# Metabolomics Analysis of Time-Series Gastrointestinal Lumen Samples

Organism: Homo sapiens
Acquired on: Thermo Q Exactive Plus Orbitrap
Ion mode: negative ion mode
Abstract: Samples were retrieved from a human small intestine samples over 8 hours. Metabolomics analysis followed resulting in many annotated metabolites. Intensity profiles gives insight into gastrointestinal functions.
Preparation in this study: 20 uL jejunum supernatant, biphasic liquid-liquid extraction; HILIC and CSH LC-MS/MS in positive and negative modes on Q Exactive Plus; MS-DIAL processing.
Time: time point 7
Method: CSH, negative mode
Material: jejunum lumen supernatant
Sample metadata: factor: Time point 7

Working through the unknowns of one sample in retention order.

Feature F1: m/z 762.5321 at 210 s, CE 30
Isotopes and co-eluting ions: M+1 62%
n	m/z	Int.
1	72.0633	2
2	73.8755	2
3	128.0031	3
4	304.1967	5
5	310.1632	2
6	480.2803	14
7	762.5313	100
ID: Tentative composition C44H76NO7S-. A better scan would help confirm this.

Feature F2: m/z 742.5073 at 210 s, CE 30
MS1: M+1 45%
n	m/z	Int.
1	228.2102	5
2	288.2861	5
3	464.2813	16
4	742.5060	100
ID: Tentative composition C44H74NO4P2-. This ion alone may not settle the call. (p = 0.59)

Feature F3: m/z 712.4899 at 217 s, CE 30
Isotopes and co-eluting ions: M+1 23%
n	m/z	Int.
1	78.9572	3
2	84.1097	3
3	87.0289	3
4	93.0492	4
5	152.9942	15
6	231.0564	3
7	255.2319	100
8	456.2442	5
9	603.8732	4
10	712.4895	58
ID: Likely formula C39H72NO8P ([M-H]-, ion C39H71NO8P-). (p = 0.78).
Candidates for C39H72NO8P [M-H]-, with the chance of each: CCC=CCC=CCC=CCCCCCCCC(=O)NCCOP(=O)(O)OCC(O)COC(=O)CCCCCCCCCCCCCCC, p=0.46; other, p=0.54
Peaks: 152.9942 = C3H6O5P-; 255.2319 = C16H31O2-; 712.4895 = precursor

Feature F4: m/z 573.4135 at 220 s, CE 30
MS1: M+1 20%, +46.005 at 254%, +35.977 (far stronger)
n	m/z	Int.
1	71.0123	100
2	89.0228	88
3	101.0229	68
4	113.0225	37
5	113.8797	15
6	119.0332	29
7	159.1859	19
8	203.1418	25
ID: Tentative composition C35H57O6-. This ion alone may not settle the call. Much of the strong signal is not assigned to this ion.

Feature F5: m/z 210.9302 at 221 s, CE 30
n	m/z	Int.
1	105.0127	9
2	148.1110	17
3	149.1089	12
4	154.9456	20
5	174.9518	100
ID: Reads as inorganic or metal-containing ion. (p = 0.80)

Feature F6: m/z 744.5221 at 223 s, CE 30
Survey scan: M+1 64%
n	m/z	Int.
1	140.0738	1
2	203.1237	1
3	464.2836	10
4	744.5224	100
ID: Tentative composition C44H74NO6S-. This ion alone may not settle the call. (p = 0.55).
Peaks: 464.2836 = C26H42NO4S-; 744.5224 = precursor

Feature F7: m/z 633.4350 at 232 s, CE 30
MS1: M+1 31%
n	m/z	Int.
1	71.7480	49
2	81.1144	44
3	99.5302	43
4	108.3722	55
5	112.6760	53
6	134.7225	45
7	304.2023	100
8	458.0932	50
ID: Tentative composition C37H61O8-. Much of the strong signal is not assigned to this ion.

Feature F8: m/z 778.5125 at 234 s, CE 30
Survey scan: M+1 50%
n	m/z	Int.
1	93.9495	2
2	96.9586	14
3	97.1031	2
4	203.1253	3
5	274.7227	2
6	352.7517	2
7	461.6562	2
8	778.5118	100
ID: Likely formula C40H77NO11S ([M-H]-, ion C40H76NO11S-). (p = 0.72).
Peaks: 96.9586 = HO4S-; 778.5118 = precursor
